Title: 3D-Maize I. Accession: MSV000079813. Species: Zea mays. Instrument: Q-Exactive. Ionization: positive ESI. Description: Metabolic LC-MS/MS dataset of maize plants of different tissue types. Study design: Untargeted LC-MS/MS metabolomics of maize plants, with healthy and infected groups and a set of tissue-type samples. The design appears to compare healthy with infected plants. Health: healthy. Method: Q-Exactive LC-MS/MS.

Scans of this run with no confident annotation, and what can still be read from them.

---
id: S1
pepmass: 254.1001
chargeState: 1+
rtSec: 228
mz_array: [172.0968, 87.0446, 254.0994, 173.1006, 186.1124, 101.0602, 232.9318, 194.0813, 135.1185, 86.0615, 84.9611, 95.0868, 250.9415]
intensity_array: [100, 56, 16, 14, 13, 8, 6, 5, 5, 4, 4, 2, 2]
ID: [M+Na]+ of C10H17NO5; best candidate, uncertain: 2-[acetyl(2-acetyloxyethyl)amino]ethyl acetate, CC(=O)OCCN(CCOC(C)=O)C(C)=O. (p = 0.63).
Ranked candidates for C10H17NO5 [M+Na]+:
0.63 2-[acetyl(2-acetyloxyethyl)amino]ethyl acetate, CC(=O)OCCN(CCOC(C)=O)C(C)=O
0.37 not listed
Peaks:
254.0994 precursor
194.0813 C10H12NO3+ (loss of H5NaO2)
186.1124 C9H16NO3+ (loss of CHNaO2)
172.0968 C8H14NO3+ (loss of C2H3NaO2)
101.0602 C5H9O2+
87.0446 C4H7O2+

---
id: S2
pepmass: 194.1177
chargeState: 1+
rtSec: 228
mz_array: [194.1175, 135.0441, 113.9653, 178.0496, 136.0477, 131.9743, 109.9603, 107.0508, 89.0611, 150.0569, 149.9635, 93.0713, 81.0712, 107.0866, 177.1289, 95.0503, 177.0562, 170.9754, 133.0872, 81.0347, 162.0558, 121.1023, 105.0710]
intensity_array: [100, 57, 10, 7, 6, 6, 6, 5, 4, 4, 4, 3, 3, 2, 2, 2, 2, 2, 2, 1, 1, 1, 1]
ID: Ion formula C11H16NO2+; adduct and structure open. A better scan would help confirm this. (p = 0.97).
Peaks:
194.1175 precursor
135.0441 C8H7O2+ (loss of C3H9N)
107.0866 C8H11+ (loss of C3H5NO2)

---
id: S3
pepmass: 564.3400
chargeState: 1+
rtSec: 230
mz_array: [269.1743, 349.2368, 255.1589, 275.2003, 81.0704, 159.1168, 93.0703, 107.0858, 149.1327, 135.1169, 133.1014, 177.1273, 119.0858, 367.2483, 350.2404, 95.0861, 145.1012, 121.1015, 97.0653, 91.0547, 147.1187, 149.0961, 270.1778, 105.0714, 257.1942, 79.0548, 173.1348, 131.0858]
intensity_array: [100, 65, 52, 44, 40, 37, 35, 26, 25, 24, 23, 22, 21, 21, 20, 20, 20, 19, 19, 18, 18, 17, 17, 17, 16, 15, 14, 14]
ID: Ion C27H50NO11+, likely [M+NH4]+ of C27H46O11; structure open. A better scan would help confirm this. (p = 0.82).
Peaks:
367.2483 C21H35O5+
275.2003 C18H27O2+
269.1743 C15H25O4+
255.1589 C14H23O4+
177.1273 C12H17O+
159.1168 C12H15+
149.1327 C11H17+
149.0961 C10H13O+
145.1012 C11H13+
135.1169 C10H15+
133.1014 C10H13+
131.0858 C10H11+
119.0858 C9H11+
107.0858 C8H11+
97.0653 C6H9O+
95.0861 C7H11+
93.0703 C7H9+
91.0547 C7H7+
81.0704 C6H9+
79.0548 C6H7+

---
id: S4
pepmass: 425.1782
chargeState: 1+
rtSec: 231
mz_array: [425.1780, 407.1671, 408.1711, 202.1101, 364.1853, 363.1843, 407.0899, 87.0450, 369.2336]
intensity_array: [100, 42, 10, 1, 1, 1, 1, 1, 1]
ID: Ion C19H30NaO9+, likely [M+Na]+ of C19H30O9; structure open. A better scan would help confirm this. (p = 0.91).
Ranked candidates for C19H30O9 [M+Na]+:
0.12 C=CC(C)(CCC=C(C)C)OC1OC(COC(=O)CC(=O)O)C(O)C(O)C1O
0.10 CC(C)=CCCC(C)=CCOC1OC(COC(=O)CC(=O)O)C(O)C(O)C1O
0.78 not listed
Peaks:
425.1780 precursor
407.1671 C19H28NaO8+ (loss of H2O)

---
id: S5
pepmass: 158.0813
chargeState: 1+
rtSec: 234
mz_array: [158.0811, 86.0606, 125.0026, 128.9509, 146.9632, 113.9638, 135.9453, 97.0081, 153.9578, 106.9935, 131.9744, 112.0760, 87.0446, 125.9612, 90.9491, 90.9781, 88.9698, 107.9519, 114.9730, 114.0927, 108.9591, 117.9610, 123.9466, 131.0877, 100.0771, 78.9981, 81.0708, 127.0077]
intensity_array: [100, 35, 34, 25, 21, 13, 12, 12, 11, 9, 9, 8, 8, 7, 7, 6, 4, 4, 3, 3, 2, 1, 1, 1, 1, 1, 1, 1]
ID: Ion formula C7H12NO3+; adduct and structure open. This ion alone may not settle the call.

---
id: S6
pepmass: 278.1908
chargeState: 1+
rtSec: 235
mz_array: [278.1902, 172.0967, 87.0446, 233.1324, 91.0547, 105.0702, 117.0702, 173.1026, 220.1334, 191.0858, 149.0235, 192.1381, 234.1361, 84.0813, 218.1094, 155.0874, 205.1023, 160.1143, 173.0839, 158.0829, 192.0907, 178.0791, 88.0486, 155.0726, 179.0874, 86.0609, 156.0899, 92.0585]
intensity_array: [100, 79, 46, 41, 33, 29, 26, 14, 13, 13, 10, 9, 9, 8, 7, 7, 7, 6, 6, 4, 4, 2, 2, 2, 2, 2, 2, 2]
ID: Ion formula C20H24N+; adduct and structure open.

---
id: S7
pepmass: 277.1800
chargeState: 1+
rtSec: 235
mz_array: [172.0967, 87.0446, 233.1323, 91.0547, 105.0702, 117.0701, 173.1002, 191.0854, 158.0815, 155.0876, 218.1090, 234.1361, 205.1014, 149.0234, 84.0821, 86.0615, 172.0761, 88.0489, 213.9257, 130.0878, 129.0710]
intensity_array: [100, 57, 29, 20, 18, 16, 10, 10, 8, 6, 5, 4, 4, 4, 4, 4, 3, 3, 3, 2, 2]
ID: Best ion formula, uncertain: C17H25O3+. The call may need more than this one scan. Some main peaks are unassigned, so the spectrum may be mixed.

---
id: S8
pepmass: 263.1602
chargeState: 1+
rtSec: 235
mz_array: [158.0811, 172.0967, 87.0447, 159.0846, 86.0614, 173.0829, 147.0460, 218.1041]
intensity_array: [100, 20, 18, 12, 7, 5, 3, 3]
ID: Best ion formula, uncertain: C11H23N2O5+. (p = 0.80).
Ranked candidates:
0.06 NCCOCCOCCNC(=O)CCCC(=O)O as [M+H]+
0.06 2-(butanoylamino)-5-ethoxy-5-oxopentanoic acid, CCCC(=O)NC(CCC(=O)OCC)C(=O)O as [M+NH4]+
0.88 not listed
Peaks:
172.0967 C8H14NO3+ (loss of C3H9NO2)
158.0811 C7H12NO3+
87.0447 C4H7O2+

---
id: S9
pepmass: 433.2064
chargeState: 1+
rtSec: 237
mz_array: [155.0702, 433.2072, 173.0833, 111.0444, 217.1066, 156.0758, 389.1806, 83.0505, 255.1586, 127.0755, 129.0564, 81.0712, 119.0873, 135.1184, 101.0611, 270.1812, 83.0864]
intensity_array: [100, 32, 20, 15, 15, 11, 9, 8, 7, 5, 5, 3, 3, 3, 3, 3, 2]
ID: [M+H]+ of C20H32O10; best candidate, uncertain: 1,4,7,14,17,20-hexaoxacyclohexacosane-8,13,21,26-tetrone, O=C1CCCCC(=O)OCCOCCOC(=O)CCCCC(=O)OCCOCCO1. (p = 0.66).
Ranked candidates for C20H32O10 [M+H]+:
0.66 1,4,7,14,17,20-hexaoxacyclohexacosane-8,13,21,26-tetrone, O=C1CCCCC(=O)OCCOCCOC(=O)CCCCC(=O)OCCOCCO1
0.34 not listed
Peaks:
433.2072 precursor
389.1806 C18H29O9+ (loss of C2H4O)
255.1586 C14H23O4+
217.1066 C10H17O5+
155.0702 C8H11O3+
127.0755 C7H11O2+
111.0444 C6H7O2+

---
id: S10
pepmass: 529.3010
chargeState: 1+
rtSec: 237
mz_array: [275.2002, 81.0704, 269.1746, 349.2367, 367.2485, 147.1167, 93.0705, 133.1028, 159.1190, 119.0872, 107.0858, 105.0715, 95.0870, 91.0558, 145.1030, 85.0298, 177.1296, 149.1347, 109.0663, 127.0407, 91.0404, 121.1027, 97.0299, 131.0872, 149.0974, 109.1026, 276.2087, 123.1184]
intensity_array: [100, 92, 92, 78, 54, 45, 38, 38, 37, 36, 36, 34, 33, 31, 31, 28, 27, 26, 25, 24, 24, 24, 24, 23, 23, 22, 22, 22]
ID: Best ion formula, uncertain: C27H45O10+. This ion alone may not settle the call. (p = 0.77).
Peaks:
367.2485 C21H35O5+
349.2367 C21H33O4+
276.2087 C18H28O2+•
275.2002 C18H27O2+
269.1746 C15H25O4+
147.1167 C11H15+
107.0858 C8H11+
93.0705 C7H9+
81.0704 C6H9+

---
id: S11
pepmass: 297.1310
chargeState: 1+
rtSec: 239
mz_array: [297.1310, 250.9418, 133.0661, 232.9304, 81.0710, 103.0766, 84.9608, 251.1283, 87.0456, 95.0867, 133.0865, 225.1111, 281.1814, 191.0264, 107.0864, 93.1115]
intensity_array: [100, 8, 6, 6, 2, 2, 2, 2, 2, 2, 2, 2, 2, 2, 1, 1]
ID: Best ion formula, uncertain: C13H22NaO6+. The call may need more than this one scan.

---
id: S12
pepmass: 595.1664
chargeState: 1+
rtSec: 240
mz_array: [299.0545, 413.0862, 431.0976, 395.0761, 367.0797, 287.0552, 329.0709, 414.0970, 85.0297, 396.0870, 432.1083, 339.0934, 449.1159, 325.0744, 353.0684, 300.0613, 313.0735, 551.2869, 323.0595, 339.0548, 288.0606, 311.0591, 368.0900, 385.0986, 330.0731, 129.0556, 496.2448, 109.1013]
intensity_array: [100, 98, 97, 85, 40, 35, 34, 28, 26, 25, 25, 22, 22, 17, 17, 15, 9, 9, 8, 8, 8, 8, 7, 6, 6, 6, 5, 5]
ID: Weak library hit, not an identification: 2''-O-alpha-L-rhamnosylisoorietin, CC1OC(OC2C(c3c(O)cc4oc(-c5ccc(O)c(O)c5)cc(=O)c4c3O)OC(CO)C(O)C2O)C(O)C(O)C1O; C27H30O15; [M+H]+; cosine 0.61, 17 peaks. Low-mass fragments fit 129.0556 C6H9O3+.

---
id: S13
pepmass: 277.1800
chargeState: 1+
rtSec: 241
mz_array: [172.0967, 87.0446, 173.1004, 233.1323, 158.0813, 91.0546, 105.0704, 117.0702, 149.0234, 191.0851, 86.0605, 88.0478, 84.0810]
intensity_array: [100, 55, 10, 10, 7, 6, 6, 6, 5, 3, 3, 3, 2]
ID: Best ion formula, uncertain: C17H25O3+. The call may need more than this one scan. Some main peaks are unassigned, so the spectrum may be mixed.

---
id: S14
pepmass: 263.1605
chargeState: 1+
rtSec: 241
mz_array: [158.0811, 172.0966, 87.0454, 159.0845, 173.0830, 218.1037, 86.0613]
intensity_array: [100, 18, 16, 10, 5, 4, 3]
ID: Best ion formula, uncertain: C11H23N2O5+. (p = 0.80).
Ranked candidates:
0.06 NCCOCCOCCNC(=O)CCCC(=O)O as [M+H]+
0.06 2-(butanoylamino)-5-ethoxy-5-oxopentanoic acid, CCCC(=O)NC(CCC(=O)OCC)C(=O)O as [M+NH4]+
0.88 not listed
Peaks:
218.1037 C9H16NO5+ (loss of C2H7N)
172.0966 C8H14NO3+ (loss of C3H9NO2)
158.0811 C7H12NO3+

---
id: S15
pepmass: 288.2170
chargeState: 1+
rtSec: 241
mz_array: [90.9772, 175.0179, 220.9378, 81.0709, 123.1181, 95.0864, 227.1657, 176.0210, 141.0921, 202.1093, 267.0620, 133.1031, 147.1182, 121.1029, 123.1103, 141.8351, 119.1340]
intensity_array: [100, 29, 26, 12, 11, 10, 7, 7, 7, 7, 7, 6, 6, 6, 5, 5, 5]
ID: Ion formula C15H30NO4+; adduct and structure open. A better scan would help confirm this. Some main peaks are unassigned, so the spectrum may be mixed.

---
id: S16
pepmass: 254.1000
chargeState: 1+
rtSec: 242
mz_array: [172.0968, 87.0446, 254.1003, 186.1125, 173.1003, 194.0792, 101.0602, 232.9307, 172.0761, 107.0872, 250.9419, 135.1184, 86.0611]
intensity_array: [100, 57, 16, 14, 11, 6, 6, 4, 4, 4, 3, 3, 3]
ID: [M+Na]+ of C10H17NO5; best candidate, uncertain: 2-[acetyl(2-acetyloxyethyl)amino]ethyl acetate, CC(=O)OCCN(CCOC(C)=O)C(C)=O. (p = 0.64).
Ranked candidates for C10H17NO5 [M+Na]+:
0.64 2-[acetyl(2-acetyloxyethyl)amino]ethyl acetate, CC(=O)OCCN(CCOC(C)=O)C(C)=O
0.36 not listed
Peaks:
254.1003 precursor
194.0792 C8H13NNaO3+ (loss of C2H4O2)
186.1125 C9H16NO3+ (loss of CHNaO2)
172.0968 C8H14NO3+ (loss of C2H3NaO2)
101.0602 C5H9O2+
87.0446 C4H7O2+

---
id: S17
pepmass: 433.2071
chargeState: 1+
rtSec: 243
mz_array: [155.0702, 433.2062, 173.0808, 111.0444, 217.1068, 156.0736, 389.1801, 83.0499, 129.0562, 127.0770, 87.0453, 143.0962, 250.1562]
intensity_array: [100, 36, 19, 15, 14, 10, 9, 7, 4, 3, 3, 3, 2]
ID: [M+H]+ of C20H32O10; best candidate, uncertain: 1,4,7,14,17,20-hexaoxacyclohexacosane-8,13,21,26-tetrone, O=C1CCCCC(=O)OCCOCCOC(=O)CCCCC(=O)OCCOCCO1. Class: Carboxylic acids and derivatives. (p = 0.67).
Ranked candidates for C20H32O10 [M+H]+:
0.67 1,4,7,14,17,20-hexaoxacyclohexacosane-8,13,21,26-tetrone, O=C1CCCCC(=O)OCCOCCOC(=O)CCCCC(=O)OCCOCCO1
0.33 not listed
Peaks:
433.2062 precursor
389.1801 C18H29O9+ (loss of C2H4O)
217.1068 C10H17O5+
173.0808 C8H13O4+
155.0702 C8H11O3+
111.0444 C6H7O2+
83.0499 C5H7O+

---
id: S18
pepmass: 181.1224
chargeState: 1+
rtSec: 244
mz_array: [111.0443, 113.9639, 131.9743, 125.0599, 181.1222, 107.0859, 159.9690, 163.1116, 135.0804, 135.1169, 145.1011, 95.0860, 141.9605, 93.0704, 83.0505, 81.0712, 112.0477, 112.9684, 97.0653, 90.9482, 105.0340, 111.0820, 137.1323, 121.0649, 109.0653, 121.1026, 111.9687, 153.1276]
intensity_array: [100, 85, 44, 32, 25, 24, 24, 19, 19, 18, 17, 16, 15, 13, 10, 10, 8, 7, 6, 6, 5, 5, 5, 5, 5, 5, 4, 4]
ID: Ion C11H17O2+, likely [M+H]+ of C11H16O2; structure open. (p = 0.76).
Peaks:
181.1222 precursor
163.1116 C11H15O+ (loss of H2O)
153.1276 C10H17O+ (loss of CO)
145.1011 C11H13+ (loss of 2 H2O)
137.1323 C10H17+ (loss of CO2)
135.1169 C10H15+ (loss of CH2O2)
135.0804 C9H11O+ (loss of C2H6O)
125.0599 C7H9O2+ (loss of C4H8)
121.0649 C8H9O+ (loss of C3H8O)
111.0443 C6H7O2+ (loss of C5H10)
109.0653 C7H9O+ (loss of C4H8O)
107.0859 C8H11+ (loss of C3H6O2)
97.0653 C6H9O+ (loss of C5H8O)
95.0860 C7H11+ (loss of C4H6O2)
93.0704 C7H9+ (loss of C4H8O2)

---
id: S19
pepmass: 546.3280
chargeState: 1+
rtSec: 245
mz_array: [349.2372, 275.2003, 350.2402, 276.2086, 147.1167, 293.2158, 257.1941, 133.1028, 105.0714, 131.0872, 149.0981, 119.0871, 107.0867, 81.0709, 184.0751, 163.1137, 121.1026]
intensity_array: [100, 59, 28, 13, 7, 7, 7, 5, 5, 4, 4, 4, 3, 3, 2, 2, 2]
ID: Ion C27H48NO10+, likely [M+NH4]+ of C27H44O10; structure open. A better scan would help confirm this. (p = 0.92).
Peaks:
349.2372 C21H33O4+
276.2086 C18H28O2+•
275.2003 C18H27O2+
147.1167 C11H15+
